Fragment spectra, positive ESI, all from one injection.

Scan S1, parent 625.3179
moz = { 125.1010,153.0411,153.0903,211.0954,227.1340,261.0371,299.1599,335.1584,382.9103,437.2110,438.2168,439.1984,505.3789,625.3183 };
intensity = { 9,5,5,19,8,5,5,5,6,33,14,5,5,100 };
Ion formula C30H50NaO12+; adduct and structure open. This ion alone may not settle the call. Retention 374 s.

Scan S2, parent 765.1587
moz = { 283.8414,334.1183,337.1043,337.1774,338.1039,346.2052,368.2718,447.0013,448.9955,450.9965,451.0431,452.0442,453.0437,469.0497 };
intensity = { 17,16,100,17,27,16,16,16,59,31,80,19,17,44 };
Ion formula probably C37H37N2O10S3+. Retention 390 s.
Chance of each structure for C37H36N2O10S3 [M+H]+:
  Fast green FCF, CCN(Cc1cccc(S(=O)(=O)O)c1)c1ccc(C(=C2C=CC(=[N+](CC)Cc3cccc(S(=O)(=O)O)c3)C=C2)c2ccc(O)cc2S(=O)(=O)[O-])cc1: 17%
  not listed: 83%

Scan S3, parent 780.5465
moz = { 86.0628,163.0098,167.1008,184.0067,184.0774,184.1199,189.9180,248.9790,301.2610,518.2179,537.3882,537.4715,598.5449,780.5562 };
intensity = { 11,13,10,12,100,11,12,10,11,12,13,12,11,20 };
Ion formula C42H80NNaO8P+; adduct and structure open. This ion alone may not settle the call. Retention 492 s.

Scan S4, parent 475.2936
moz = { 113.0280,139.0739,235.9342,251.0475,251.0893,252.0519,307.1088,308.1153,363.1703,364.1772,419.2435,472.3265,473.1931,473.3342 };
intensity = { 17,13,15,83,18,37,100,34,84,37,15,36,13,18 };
Ion formula probably C28H44O4P+. A better scan would help confirm this. Retention 519 s.

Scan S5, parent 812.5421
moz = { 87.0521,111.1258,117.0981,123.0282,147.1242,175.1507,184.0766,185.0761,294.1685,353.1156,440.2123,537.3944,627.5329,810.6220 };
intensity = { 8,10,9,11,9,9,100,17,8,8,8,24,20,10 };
Likely the lipid PS 38:4 (C44H78NO10P, [M+H]+). Retention 530 s.

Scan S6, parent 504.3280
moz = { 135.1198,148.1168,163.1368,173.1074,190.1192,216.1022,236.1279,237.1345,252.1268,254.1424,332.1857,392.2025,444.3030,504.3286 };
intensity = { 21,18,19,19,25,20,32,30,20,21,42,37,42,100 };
Ion formula C27H47NNaO6+; adduct and structure open. A better scan would help confirm this. Retention 533 s.

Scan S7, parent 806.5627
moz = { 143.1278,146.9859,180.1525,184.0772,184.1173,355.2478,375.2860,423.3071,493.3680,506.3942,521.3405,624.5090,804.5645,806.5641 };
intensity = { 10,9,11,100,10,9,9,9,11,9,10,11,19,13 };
Ion formula probably C46H81NO8P+. A better scan would help confirm this. Retention 552 s.

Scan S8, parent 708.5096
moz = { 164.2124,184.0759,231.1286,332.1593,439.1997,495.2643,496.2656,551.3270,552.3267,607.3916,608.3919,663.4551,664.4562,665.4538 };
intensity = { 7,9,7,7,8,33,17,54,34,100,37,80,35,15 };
Losses from the precursor: C2H7N to 663.4551. Ion formula probably C49H67NNaO+. A better scan would help confirm this. Retention 603 s.

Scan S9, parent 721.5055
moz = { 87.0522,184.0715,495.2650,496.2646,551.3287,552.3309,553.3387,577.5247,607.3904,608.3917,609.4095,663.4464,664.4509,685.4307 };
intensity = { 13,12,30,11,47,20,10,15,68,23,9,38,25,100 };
Ion formula probably C44H70N2O4P+. This ion alone may not settle the call. Retention 607 s.

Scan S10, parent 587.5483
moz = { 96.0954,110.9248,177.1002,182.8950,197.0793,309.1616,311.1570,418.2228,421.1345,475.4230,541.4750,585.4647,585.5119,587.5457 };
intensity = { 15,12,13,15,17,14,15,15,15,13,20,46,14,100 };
Ion formula probably C36H72N2NaO2+. This ion alone may not settle the call. Some main peaks are unassigned, so the spectrum may be mixed. Retention 645 s.

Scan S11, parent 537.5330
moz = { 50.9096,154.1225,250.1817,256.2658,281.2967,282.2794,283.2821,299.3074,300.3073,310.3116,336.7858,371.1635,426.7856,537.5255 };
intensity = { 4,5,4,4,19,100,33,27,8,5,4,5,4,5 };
C34H69N2O2+; most likely C34H68N2O2 as [M+H]+. No structure assigned. A better scan would help confirm this. Retention 650 s.
Chance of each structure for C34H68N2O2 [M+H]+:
  N-[2-(hexadecanoylamino)ethyl]hexadecanamide, CCCCCCCCCCCCCCCC(=O)NCCNC(=O)CCCCCCCCCCCCCCC: 31%
  2-hexyl-N-[2-(2-hexyldecanoylamino)ethyl]decanamide, CCCCCCCCC(CCCCCC)C(=O)NCCNC(=O)C(CCCCCC)CCCCCCCC: 4%
  not listed: 65%

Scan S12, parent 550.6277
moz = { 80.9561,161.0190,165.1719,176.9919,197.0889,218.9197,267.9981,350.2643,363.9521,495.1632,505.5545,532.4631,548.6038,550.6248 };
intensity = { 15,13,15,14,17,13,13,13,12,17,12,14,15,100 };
Ion formula probably C38H80N+. A better scan would help confirm this. Some main peaks are unassigned, so the spectrum may be mixed. Retention 764 s.

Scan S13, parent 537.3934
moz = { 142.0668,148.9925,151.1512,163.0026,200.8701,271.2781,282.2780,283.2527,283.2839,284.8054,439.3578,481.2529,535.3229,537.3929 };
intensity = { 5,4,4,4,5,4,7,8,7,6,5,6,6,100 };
Ion formula probably C35H53O4+. Retention 785 s.

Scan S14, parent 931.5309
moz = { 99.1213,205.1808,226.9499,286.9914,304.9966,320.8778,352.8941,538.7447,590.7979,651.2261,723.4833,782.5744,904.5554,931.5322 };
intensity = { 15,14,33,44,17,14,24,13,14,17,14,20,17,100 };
Ion formula probably C49H81NaO13P+. A better scan would help confirm this. Retention 792 s.

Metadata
Sample origin: Mus musculus
Instrument: maXis
Study design: Metabolomes of organs from germ-free and specific pathogen free female mice were profiled to see how the microbiota shapes the chemistry of many body sites. Tissues were extracted with ethanol-water or methanol-water, with blanks and pooled mixes included.
Preparation in this study: Tissue and swab extracts in ethanol-water (9:1) or methanol-water (1:1) with sulfa drug internal standards; reverse phase C18 LC-MS, ESI positive, maXis impact HD QTOF.
Method: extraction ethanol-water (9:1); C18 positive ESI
Sex: female
Health: healthy
Extract: ethanol-water (9:1)
Genotype: germ free
Title: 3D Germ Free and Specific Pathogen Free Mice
Keywords: mouse
